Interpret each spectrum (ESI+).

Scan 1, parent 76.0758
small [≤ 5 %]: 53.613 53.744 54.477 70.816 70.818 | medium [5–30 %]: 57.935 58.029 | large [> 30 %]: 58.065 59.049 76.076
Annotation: Likely formula C3H9NO ([M+H]+, ion C3H10NO+). Estimated probability 0.97. RT = 0.7 min.
Peak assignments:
- 58.065 C3H8N+ (loss of H2O)
- 59.049 C3H7O+ (loss of NH3)
- 76.076 precursor
Candidates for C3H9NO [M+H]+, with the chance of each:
- Alaninol, CC(N)CO (0.34)
- 3-Amino-1-propanol, NCCCO (0.06)
- 1-Amino-2-propanol, CC(O)CN (0.04)
- something else (0.56)

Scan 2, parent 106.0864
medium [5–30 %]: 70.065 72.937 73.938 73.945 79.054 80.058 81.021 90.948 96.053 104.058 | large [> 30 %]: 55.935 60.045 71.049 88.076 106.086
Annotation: Likely formula C4H11NO2 ([M+H]+, ion C4H12NO2+). Estimated probability 0.99. RT = 0.7 min.
Peak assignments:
- 60.045 C2H6NO+ (loss of C2H6O)
- 70.065 C4H8N+ (loss of 2 H2O)
- 71.049 C4H7O+ (loss of H2O + NH3)
- 88.076 C4H10NO+ (loss of H2O)
- 106.086 precursor
Candidates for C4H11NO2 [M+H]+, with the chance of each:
- 2-aminobutane-1,4-diol, NC(CO)CCO (0.10)
- 2-Amino-2-methyl-1,3-propanediol, CC(N)(CO)CO (0.10)
- 3-aminobutane-1,2-diol, CC(N)C(O)CO (0.05)
- Threoninol, CC(O)C(N)CO (0.04)
- 2-aminobutane-1,1-diol, CCC(N)C(O)O (0.04)
- something else (0.67)

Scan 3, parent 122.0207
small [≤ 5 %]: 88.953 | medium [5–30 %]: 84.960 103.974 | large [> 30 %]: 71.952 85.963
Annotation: Reads as inorganic or metal-containing ion. Estimated probability 0.80. RT = 1.7 min

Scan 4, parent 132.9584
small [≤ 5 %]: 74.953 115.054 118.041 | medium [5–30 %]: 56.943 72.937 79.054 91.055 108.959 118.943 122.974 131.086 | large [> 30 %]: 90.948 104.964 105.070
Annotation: Reads as inorganic or metal-containing ion. Estimated probability 0.80. RT = 4.0 min

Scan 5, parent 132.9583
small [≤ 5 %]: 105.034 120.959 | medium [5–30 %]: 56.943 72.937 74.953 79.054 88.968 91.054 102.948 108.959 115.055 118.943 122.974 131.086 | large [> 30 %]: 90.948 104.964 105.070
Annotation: Reads as inorganic or metal-containing ion. Estimated probability 0.80. RT = 4.7 min

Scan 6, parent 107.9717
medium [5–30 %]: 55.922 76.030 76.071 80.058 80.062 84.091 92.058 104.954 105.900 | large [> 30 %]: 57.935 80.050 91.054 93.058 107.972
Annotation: Likely nickel adduct ion: NiCH6O2+. Estimated probability 0.81. RT = 5.4 min

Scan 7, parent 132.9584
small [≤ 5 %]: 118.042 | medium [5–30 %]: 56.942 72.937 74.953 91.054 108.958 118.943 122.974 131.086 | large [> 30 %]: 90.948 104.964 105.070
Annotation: Reads as inorganic or metal-containing ion. Estimated probability 0.80. RT = 5.4 min

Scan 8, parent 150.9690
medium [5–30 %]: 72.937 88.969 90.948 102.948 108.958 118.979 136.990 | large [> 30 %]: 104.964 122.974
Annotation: Reads as inorganic or metal-containing ion. Estimated probability 0.80. RT = 8.3 min

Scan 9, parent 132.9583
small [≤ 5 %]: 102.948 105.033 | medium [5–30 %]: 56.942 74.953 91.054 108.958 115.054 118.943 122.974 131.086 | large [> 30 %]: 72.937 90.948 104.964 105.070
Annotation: Reads as inorganic or metal-containing ion. Estimated probability 0.80. RT = 8.4 min

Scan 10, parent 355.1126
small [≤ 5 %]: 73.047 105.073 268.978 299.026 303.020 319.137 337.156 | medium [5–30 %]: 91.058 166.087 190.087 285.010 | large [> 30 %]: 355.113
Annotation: Reads as siloxane background ion. Estimated probability 0.95. RT = 9.3 min

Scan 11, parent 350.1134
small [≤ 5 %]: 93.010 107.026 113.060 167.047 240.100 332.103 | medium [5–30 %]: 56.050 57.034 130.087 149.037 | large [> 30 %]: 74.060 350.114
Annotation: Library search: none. Ranked ion formulas (unconfirmed): C17H21NO5P+, score 0.52. If right, neutral C17H20NO5P, [M+H]+. Under C17H21NO5P+: main product ions: 332.103 C17H19NO4P+, 167.047 C5H12O4P+, 149.037 C5H10O3P+, 130.087 C6H12NO2+, 113.060 C6H9O2+, 74.060 C3H8NO+, 57.034 C3H5O+, 56.050 C3H6N+. RT = 10.1 min

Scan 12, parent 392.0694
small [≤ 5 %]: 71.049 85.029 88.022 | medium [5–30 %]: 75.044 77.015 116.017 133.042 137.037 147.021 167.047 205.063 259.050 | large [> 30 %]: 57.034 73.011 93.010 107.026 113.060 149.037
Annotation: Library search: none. Formula: undetermined. Fragments with one fitting formula: 75.044 C3H7O2+, 57.034 C3H5O+. RT = 10.5 min

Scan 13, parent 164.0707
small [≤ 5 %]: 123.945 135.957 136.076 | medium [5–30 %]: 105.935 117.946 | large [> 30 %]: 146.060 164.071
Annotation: Likely formula C9H9NO2 ([M+H]+, ion C9H10NO2+). Estimated probability 0.77. RT = 10.7 min.
Peak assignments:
- 136.076 C8H10NO+ (loss of CO)
- 146.060 C9H8NO+ (loss of H2O)
- 164.071 precursor

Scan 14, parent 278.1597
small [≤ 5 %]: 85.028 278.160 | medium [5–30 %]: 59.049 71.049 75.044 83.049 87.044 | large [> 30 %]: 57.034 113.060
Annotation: Likely formula C12H20O6 ([M+NH4]+, ion C12H24NO6+). Estimated probability 0.88. RT = 11.1 min.
Peak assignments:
- 57.034 C3H5O+
- 59.049 C3H7O+
- 71.049 C4H7O+
- 75.044 C3H7O2+
- 83.049 C5H7O+
- 85.028 C4H5O2+
- 87.044 C4H7O2+
- 113.060 C6H9O2+
- 278.160 precursor
Candidates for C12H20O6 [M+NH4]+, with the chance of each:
- Glycerol triglycidyl ether, C(OCC1CO1)C(COCC1CO1)OCC1CO1 (0.41)
- CC1OC1OCC(COC1OC1C)OC1OC1C (0.06)
- 2-[1,3-bis(oxiran-2-ylmethoxy)propoxymethyl]oxirane, C(CC(OCC1CO1)OCC1CO1)OCC1CO1 (0.05)
- 3-[1,3-bis(oxetan-3-yloxy)propan-2-yloxy]oxetane, C1OCC1OCC(COC1COC1)OC1COC1 (0.04)
- C(CC1OCCC(OCC2CO2)O1)OCC1CO1 (0.04)
- something else (0.40)

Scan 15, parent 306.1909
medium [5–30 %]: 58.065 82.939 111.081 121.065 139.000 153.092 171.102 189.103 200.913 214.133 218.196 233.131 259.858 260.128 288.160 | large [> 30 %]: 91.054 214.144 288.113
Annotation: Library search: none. Formula: undetermined. Fragments with one fitting formula: 111.081 C7H11O+, 91.054 C7H7+, 58.065 C3H8N+. Possible markers: 91.054 (benzyl or tropylium). RT = 11.1 min

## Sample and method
Acquired on: Q Exactive HF
Study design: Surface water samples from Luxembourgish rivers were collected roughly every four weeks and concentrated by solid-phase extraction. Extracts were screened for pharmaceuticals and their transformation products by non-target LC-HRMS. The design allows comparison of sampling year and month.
This injection: setting: river, Luxembourg monitoring; material: river surface water; extract: solid-phase extraction (HLB disk), acetonitrile/water 10:90; method: LC-HRMS Q Exactive HF, positive mode
Study: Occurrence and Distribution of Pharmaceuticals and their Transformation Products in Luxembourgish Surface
